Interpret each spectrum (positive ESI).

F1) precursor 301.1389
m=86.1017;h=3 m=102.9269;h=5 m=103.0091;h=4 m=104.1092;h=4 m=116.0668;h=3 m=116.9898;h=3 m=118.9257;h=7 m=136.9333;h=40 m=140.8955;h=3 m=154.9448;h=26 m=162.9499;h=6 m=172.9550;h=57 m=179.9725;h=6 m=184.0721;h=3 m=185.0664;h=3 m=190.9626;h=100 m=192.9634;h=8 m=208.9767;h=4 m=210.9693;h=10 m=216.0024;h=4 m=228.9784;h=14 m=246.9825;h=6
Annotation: Composition C16H22NaO4+; not identified further. This ion alone may not settle the call. Some main peaks are unassigned, so the spectrum may be mixed. Observed at 7.2 min.

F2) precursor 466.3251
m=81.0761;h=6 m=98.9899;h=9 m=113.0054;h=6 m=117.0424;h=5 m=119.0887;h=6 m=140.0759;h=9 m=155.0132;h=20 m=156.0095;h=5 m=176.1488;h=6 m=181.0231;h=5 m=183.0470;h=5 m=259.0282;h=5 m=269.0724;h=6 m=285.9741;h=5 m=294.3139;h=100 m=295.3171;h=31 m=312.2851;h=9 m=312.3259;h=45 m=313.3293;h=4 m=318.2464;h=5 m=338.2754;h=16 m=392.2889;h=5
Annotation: Composition C23H49NO6P+; not identified further. This scan alone may not settle the call. Estimated probability 0.95. Observed at 7.4 min.
Fragment ions: 312.3259: C20H42NO+ (C3H7O5P lost); 294.3139: C20H40N+ (C3H9O6P lost)

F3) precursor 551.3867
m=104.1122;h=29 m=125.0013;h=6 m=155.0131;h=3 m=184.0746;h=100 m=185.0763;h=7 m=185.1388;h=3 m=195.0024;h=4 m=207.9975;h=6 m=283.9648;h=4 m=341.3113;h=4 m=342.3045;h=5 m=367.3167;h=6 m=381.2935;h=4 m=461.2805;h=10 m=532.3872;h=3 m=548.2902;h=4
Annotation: [M+H]+ of LPC 20:1, C28H56NO7P. The selected precursor is its M+1 isotope peak. Estimated probability 0.90. Observed at 7.4 min.

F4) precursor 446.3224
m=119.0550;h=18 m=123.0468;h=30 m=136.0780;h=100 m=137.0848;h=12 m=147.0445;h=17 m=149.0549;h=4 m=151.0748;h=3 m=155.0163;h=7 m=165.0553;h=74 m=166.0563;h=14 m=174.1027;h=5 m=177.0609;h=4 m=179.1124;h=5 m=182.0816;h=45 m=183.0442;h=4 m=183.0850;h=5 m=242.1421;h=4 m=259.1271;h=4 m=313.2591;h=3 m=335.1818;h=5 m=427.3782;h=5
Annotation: Composition C27H44NO4+; not identified further. This scan alone may not settle the call. Some main peaks are unassigned, so the spectrum may be mixed. Observed at 8.0 min.

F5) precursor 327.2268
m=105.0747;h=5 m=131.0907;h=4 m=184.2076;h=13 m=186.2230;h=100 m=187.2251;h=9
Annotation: Ion formula probably C20H32NaO2+. This scan alone may not settle the call. Observed at 8.3 min.

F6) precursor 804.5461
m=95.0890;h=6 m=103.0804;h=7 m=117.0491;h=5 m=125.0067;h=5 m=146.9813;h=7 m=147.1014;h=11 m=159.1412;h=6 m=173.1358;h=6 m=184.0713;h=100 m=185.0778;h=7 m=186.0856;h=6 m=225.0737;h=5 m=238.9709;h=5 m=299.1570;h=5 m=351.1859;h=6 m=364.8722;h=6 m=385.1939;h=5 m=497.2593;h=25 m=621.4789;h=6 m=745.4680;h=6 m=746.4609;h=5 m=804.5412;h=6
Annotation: Ion formula probably C46H79NO8P+. This scan alone may not settle the call. Observed at 8.6 min.

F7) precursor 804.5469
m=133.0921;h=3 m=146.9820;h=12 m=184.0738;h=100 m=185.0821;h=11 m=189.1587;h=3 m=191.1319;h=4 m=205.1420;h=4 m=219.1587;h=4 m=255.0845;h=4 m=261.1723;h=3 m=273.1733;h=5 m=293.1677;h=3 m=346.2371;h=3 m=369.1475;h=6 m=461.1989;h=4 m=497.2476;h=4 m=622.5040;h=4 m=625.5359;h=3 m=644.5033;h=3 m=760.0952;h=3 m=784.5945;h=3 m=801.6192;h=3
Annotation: Likely formula C46H78NO8P ([M+H]+, ion C46H79NO8P+). Class: Glycerophospholipids. Estimated probability 0.76. Observed at 8.7 min.
Fragment ions: 219.1587: C11H23O4+; 185.0821: C9H13O4+; 184.0738: C5H15NO4P+

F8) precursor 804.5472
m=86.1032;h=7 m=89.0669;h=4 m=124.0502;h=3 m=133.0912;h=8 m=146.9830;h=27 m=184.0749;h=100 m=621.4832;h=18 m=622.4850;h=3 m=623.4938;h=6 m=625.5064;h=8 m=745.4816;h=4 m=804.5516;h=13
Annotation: Likely the lipid PC 38:7 (C46H78NO8P, [M+H]+). Estimated probability 0.89. Observed at 8.9 min.
Fragment ions: 804.5516: C46H79NO8P+ precursor; 745.4816: C43H70O8P+ (C3H9N lost)

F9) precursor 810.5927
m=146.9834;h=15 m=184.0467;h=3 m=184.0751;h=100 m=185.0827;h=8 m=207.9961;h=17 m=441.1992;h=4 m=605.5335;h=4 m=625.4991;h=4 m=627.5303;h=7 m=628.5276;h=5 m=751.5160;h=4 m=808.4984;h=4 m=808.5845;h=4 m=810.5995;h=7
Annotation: Likely formula C46H84NO8P ([M+H]+, ion C46H85NO8P+). Estimated probability 0.84. Observed at 9.5 min.
Fragment ions: 810.5995: C46H85NO8P+ precursor; 625.4991: C37H70O5P+ (C9H15NO3 lost); 184.0751: C12H10NO+; 146.9834: C4H4O4P+

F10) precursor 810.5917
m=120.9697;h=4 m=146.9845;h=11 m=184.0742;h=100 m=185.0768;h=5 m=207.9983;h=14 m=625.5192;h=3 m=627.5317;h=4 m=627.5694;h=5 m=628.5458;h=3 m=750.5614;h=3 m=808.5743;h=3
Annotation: Likely the lipid PC 38:4 (C46H84NO8P, [M+H]+). Estimated probability 0.84. Observed at 9.5 min.
Fragment ions: 627.5694: C42H75O3+ (C4H10NO5P lost); 184.0742: C5H15NO4P+; 146.9845: C4H4O4P+

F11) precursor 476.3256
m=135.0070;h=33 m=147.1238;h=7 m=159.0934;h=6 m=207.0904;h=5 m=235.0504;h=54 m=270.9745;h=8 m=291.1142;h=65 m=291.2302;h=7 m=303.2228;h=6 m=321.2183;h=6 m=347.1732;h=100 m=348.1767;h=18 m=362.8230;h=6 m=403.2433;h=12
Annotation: Ion formula probably C28H47NO3P+. Observed at 9.7 min.

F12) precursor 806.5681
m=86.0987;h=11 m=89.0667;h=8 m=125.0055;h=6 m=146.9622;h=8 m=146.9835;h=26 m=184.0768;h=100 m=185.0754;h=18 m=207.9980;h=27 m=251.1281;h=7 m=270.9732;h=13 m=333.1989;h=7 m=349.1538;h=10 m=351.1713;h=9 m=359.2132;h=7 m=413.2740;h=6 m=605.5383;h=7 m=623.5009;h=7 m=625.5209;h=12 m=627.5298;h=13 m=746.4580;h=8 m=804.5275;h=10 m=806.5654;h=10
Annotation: Likely formula C46H80NO8P ([M+H]+, ion C46H81NO8P+). Estimated probability 0.79. Observed at 9.7 min.
Fragment ions: 806.5654: C46H81NO8P+ precursor; 351.1713: C19H28O4P+; 251.1281: C14H19O4+; 184.0768: C12H10NO+; 146.9835: C4H4O4P+

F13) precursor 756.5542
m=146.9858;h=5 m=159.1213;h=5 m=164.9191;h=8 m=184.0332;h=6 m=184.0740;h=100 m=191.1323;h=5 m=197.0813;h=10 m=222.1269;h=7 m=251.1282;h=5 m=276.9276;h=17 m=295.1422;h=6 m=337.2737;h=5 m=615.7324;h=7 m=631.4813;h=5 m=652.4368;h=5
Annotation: Likely the lipid PC 34:3 (C42H78NO8P, [M+H]+). This scan alone may not settle the call. Estimated probability 0.84. Observed at 9.8 min.
Fragment ions: 337.2737: C21H37O3+; 251.1282: C14H19O4+; 197.0813: C10H13O4+; 184.0740: C5H15NO4P+

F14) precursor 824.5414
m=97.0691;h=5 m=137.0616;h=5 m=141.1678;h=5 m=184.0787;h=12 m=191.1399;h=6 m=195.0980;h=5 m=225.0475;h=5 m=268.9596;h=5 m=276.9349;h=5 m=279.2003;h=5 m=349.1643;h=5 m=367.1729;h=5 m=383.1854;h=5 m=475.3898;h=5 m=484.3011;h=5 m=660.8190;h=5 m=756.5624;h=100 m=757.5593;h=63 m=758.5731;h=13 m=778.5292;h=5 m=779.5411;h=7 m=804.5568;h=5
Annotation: Ion formula probably C45H79NO10P+. This scan alone may not settle the call. Observed at 9.8 min.

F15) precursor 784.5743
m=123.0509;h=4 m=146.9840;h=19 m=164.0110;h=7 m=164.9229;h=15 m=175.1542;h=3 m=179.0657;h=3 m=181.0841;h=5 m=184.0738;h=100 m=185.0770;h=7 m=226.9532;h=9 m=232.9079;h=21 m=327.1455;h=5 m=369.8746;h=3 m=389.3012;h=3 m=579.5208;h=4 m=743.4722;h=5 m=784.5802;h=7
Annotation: A weak lead: PC 36:3, C44H82NO8P, [M+H]+. This scan alone may not settle the call. Estimated probability 0.69. Observed at 9.9 min.
Fragment ions: 784.5802: C44H83NO8P+ precursor; 184.0738: C5H15NO4P+; 164.0110: C4H7NO4P+; 146.9840: C4H4O4P+

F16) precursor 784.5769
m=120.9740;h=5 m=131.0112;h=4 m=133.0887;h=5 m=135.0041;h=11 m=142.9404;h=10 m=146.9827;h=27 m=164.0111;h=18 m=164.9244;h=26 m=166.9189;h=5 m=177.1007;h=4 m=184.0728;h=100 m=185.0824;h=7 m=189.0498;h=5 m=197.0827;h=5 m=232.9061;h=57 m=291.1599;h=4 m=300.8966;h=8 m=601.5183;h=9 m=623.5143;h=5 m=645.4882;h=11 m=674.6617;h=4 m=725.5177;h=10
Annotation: Likely the lipid PC 36:3 (C44H82NO8P, [M+H]+). Observed at 10.0 min.

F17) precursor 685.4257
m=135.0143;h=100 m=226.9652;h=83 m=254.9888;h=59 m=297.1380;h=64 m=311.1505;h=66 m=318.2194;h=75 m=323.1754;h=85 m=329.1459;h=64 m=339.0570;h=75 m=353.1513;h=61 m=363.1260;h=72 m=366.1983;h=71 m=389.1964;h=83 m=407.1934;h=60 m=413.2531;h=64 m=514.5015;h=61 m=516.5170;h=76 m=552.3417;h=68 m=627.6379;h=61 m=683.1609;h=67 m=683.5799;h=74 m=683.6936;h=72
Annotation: Ion formula probably C42H63NaO4P+. This ion alone may not settle the call. Observed at 11.9 min.

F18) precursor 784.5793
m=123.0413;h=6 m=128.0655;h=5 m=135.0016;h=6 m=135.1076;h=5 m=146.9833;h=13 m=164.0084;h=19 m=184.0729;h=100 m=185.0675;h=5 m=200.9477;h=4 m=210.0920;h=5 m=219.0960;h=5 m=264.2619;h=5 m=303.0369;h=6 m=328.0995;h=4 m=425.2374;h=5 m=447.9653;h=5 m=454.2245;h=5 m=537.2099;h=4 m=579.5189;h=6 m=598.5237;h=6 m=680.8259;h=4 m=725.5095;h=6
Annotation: Likely the lipid PC 36:3 (C44H82NO8P, [M+H]+). Estimated probability 0.76. Observed at 13.1 min.
Fragment ions: 725.5095: C41H74O8P+ (C3H9N lost); 598.5237: C39H68NO3+ (C5H15O5P lost); 210.0920: C14H12NO+; 184.0729: C5H15NO4P+; 146.9833: C4H4O4P+

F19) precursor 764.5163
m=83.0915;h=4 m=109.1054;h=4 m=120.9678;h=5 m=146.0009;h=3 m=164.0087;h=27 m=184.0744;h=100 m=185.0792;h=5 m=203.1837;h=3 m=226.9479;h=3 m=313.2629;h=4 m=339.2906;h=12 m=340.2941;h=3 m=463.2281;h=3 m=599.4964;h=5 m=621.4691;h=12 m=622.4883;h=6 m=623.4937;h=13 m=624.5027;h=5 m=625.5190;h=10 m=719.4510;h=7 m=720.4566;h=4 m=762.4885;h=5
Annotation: Ion formula probably C43H75NO8P+. Estimated probability 0.84. Observed at 13.2 min.
Fragment ions: 625.5190: C41H69O4+ (C2H6NO4P lost); 624.5027: C40H66NO4+ (C3H9O4P lost); 339.2906: C21H39O3+; 184.0744: C5H15NO4P+; 120.9678: C2H2O4P+

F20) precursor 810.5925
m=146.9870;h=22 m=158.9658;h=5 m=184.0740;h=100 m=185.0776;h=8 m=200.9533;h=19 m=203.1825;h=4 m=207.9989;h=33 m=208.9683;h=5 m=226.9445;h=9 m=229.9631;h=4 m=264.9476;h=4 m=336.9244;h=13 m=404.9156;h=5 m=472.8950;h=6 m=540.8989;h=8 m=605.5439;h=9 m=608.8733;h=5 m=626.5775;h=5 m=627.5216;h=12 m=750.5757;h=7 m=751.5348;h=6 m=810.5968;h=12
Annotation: Likely the lipid PC 38:4 (C46H84NO8P, [M+H]+). Estimated probability 0.81. Observed at 13.2 min.
Fragment ions: 810.5968: C46H85NO8P+ precursor; 750.5757: C44H81NO6P+ (C2H4O2 lost); 184.0740: C5H15NO4P+

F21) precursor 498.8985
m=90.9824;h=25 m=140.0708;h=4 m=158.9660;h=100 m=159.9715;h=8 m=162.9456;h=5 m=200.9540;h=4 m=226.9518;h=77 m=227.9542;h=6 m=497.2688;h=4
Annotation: Reads as inorganic or metal-containing ion. Estimated probability 0.80. Observed at 13.3 min.

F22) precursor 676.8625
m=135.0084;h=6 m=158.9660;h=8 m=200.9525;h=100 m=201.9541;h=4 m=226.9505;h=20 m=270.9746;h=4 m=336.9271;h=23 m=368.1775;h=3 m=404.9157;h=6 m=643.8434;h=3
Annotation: Reads as inorganic or metal-containing ion. Estimated probability 0.80. Observed at 13.3 min.

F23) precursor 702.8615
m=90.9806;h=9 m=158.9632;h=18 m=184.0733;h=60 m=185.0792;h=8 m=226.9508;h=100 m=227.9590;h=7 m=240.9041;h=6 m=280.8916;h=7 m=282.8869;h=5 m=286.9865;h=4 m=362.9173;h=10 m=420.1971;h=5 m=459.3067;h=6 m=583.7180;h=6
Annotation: Likely salt cluster ion: C10H6O16F6Na9+. This scan alone may not settle the call. Estimated probability 0.89. Observed at 13.3 min.

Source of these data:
Source: Mus musculus
Mass spectrometer: maXis 4G
Treatment: PLT bile acid gavage
Material: ileum
Extract: methanol-water (7:3)
Title: Bile acids gavage experiment
Keywords: bile acids, mice
MassIVE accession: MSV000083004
